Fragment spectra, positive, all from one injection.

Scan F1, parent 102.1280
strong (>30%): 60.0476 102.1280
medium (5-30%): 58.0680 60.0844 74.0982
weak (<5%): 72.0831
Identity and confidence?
Best ion formula, uncertain: C6H16N+. Elutes at 199 s.

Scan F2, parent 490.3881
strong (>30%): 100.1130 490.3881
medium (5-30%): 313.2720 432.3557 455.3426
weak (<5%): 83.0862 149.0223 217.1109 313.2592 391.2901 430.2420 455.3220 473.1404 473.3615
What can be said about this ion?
Likely formula C30H51NO4 ([M+H]+, ion C30H52NO4+). This scan alone may not settle the call. Confidence 0.81. Elutes at 200 s.
Annotated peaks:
- 83.0862 C6H11+
- 100.1130 C6H14N+
- 473.3615 C30H49O4+ loss of NH3
- 490.3881 C30H52NO4+ precursor

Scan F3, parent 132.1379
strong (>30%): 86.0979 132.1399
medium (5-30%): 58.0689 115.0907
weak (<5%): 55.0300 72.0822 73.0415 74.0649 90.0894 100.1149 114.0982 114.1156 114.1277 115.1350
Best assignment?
Best ion formula, uncertain: C7H18NO+. This spectrum alone may not be enough to confirm it. Elutes at 201 s.

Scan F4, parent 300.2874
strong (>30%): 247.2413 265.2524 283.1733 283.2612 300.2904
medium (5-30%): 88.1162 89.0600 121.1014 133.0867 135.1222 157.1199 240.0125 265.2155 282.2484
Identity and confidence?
Ion formula C18H38NO2+; adduct and structure open. This scan alone may not settle the call. Elutes at 202 s.

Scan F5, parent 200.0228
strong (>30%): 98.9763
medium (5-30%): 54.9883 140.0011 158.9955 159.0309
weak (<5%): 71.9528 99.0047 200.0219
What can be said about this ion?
Probably not a sample metabolite as such: calcium adduct ion, CaC6H10NO4+. Confidence 0.80. Elutes at 204 s.

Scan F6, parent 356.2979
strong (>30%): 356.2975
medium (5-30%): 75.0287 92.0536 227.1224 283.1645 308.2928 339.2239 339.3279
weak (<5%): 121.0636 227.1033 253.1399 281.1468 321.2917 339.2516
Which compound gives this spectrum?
Best ion formula, uncertain: C21H42NOS+. Elutes at 205 s.

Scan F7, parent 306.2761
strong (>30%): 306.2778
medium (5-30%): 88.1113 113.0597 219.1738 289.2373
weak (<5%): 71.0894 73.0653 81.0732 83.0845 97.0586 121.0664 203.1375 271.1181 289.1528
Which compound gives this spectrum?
By mass alone: 88.1113 C5H14N+, 73.0653 C4H9O+. Elutes at 207 s.

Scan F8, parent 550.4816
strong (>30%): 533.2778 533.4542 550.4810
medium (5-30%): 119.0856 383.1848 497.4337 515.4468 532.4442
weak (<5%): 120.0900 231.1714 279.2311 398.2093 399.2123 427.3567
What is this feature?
Losses from the precursor: H2O + NH3 to 515.4468. By mass alone: 119.0856 C9H11+. Elutes at 208 s.

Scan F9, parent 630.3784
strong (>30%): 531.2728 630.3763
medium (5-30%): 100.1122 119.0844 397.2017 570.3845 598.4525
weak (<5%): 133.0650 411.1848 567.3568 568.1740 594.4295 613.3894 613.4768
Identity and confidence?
Ranked ion formulas (unconfirmed): C39H52NO6+ (49% of fragment height). By mass alone: 100.1122 C6H14N+. Elutes at 211 s.

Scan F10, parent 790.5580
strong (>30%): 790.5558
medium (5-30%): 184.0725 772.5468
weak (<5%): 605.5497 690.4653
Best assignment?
Best ion formula, uncertain: C42H81NO10P+. Confidence 0.90. Elutes at 216 s.
Annotated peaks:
- 184.0725 C5H15NO4P+
- 605.5497 C39H73O4+ loss of C3H8NO6P
- 690.4653 C40H67O7P+•
- 772.5468 C42H79NO9P+ loss of H2O
- 790.5558 C42H81NO10P+ precursor

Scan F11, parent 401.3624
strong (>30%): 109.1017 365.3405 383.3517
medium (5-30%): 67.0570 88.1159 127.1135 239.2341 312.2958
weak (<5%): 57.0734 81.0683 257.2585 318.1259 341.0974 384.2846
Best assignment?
Ranked ion formulas (unconfirmed): C24H49O4+ (45% of fragment height). The first would be C24H48O4 as [M+H]+. If C24H49O4+: fragment formulas: 383.3517 C24H47O3+, 365.3405 C24H45O2+, 109.1017 C8H13+. Losses from the precursor: H2O to 383.3517. Elutes at 218 s.

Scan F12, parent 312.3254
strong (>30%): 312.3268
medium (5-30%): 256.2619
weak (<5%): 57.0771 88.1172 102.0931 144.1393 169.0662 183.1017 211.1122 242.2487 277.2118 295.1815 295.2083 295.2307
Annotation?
Ion formula C20H42NO+; adduct and structure open. This scan alone may not settle the call. Elutes at 220 s.

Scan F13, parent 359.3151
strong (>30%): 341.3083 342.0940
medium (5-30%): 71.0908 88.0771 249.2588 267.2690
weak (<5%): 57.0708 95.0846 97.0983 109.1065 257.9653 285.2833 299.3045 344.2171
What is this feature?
Ion formula C21H43O4+; adduct and structure open. This scan alone may not settle the call. Elutes at 220 s.

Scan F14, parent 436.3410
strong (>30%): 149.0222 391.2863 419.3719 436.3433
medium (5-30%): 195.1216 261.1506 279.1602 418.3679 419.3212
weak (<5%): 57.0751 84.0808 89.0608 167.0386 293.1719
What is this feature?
Ion formula C26H46NO4+; adduct and structure open. This scan alone may not settle the call. Elutes at 221 s.

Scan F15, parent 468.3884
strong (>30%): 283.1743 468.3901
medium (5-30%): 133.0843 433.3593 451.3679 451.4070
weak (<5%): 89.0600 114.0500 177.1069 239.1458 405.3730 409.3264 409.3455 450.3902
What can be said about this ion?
Best ion formula, uncertain: C24H54NO7+. This spectrum alone may not be enough to confirm it. Confidence 0.78. Elutes at 221 s.
Annotated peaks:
- 283.1743 C12H27O7+ loss of C12H27N
- 468.3901 C24H54NO7+ precursor
Chance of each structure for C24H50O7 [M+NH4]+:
- CCCCCCCCCCOCC(C)OCC(C)OCCOCCOCCOCCO (in silico) 0.11
- not listed 0.89

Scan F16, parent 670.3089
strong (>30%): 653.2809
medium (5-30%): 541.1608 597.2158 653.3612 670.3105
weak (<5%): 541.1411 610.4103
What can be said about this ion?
Ranked ion formulas (unconfirmed): C32H48NO14+ (61% of fragment height). Elutes at 221 s.

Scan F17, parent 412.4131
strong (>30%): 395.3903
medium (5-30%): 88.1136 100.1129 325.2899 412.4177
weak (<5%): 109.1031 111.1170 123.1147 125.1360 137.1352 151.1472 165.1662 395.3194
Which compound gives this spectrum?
Ion formula C26H54NO2+; adduct and structure open. This scan alone may not settle the call. Confidence 0.91. Elutes at 222 s.
Annotated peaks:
- 100.1129 C6H14N+
- 395.3903 C26H51O2+ loss of NH3
- 412.4177 C26H54NO2+ precursor

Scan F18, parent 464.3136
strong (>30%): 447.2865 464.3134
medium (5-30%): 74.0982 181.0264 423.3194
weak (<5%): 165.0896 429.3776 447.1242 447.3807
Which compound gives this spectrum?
Ranked ion formulas (unconfirmed): C23H47NO6P+ (40% of fragment height). Elutes at 222 s.

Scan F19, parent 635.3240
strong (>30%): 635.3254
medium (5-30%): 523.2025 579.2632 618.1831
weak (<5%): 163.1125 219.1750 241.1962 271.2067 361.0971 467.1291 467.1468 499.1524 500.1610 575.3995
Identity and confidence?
Losses from the precursor: C4H8 to 579.2632. By mass alone: 163.1125 C11H15O+. Elutes at 223 s.

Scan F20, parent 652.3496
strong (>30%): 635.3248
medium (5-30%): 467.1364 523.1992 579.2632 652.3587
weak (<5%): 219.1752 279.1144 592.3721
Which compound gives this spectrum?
Best ion formula, uncertain: C34H56NO7P2+. Confidence 0.57. Elutes at 224 s.
Annotated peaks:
- 467.1364 C22H29O7P2+ loss of C12H27N
- 523.1992 C26H37O7P2+ loss of C8H19N
- 579.2632 C30H45O7P2+ loss of C4H11N
- 635.3248 C34H53O7P2+ loss of NH3
- 652.3587 C34H56NO7P2+ precursor

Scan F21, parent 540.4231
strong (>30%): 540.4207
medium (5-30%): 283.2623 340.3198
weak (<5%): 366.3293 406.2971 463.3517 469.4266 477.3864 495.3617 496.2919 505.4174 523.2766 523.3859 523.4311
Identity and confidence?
Ranked ion formulas (unconfirmed): C31H58NO6+ (49% of fragment height). Elutes at 228 s.

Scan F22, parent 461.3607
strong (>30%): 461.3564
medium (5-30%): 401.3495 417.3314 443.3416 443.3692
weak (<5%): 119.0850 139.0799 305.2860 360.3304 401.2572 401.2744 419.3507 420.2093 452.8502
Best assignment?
Losses from the precursor: C2H2O to 419.3507. By mass alone: 119.0850 C9H11+. Elutes at 233 s.

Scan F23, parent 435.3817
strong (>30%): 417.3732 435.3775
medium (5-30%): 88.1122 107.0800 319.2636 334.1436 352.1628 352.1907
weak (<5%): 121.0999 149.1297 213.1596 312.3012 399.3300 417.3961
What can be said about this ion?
Losses from the precursor: H2O to 417.3732. By mass alone: 88.1122 C5H14N+. Elutes at 235 s.

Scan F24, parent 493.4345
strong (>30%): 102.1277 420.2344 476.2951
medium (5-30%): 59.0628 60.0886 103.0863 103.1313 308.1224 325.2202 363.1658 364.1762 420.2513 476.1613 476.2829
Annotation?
Best ion formula, uncertain: C30H57N2O3+. This ion alone may not settle the call. Elutes at 236 s.

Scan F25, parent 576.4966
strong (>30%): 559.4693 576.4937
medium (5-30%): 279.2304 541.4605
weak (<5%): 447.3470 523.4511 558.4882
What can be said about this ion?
Ranked ion formulas (unconfirmed): C34H67NNaO4+ (94% of fragment height). Losses from the precursor: H2O + NH3 to 541.4605. Elutes at 236 s.

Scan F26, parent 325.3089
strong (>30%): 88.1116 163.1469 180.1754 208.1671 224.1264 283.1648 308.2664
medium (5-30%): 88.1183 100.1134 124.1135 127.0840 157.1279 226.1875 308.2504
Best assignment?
Best ion formula, uncertain: C21H41O2+. This ion alone may not settle the call. Elutes at 240 s.

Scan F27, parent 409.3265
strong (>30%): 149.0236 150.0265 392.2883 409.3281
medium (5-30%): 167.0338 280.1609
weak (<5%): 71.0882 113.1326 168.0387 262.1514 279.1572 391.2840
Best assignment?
Best ion formula, uncertain: C23H46NaO4+. This ion alone may not settle the call. Elutes at 240 s.

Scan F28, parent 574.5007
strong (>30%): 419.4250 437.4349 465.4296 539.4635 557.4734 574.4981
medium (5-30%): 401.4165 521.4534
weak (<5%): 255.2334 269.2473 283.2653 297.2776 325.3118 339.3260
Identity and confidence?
Likely formula C33H64O6 ([M+NH4]+, ion C33H68NO6+). Elutes at 242 s.

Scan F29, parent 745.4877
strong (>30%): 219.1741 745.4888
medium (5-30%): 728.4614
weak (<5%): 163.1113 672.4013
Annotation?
[M+NH4]+ of C44H61N3O6; best candidate, uncertain: CC(C)(C)c1cc(Cn2c(=O)n(Cc3cc(C(C)(C)C)c(O)c(C(C)(C)C)c3)c(=O)n(Cc3cc(C(C)(C)C)c(O)c(C(C)(C)C)c3)c2=O)ccc1O. Likely class: Benzene and substituted derivatives. Confidence 0.67. Elutes at 249 s.
Annotated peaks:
- 163.1113 C11H15O+
- 219.1741 C15H23O+
- 728.4614 C44H62N3O6+ loss of NH3
- 745.4888 C44H65N4O6+ precursor
Chance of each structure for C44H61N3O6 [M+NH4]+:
- CC(C)(C)c1cc(Cn2c(=O)n(Cc3cc(C(C)(C)C)c(O)c(C(C)(C)C)c3)c(=O)n(Cc3cc(C(C)(C)C)c(O)c(C(C)(C)C)c3)c2=O)ccc1O 0.67
- not listed 0.33

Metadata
Sample origin: Homo sapiens
Study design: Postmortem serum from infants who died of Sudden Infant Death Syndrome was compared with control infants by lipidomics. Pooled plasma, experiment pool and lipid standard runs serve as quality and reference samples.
Clinical group: Sudden Infant Death Syndrome
Material: postmortem serum
Method: positive mode
Project: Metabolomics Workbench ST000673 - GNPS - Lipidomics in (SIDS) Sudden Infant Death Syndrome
Tags: Metabolomics Workbench, ST000673, MS analysis
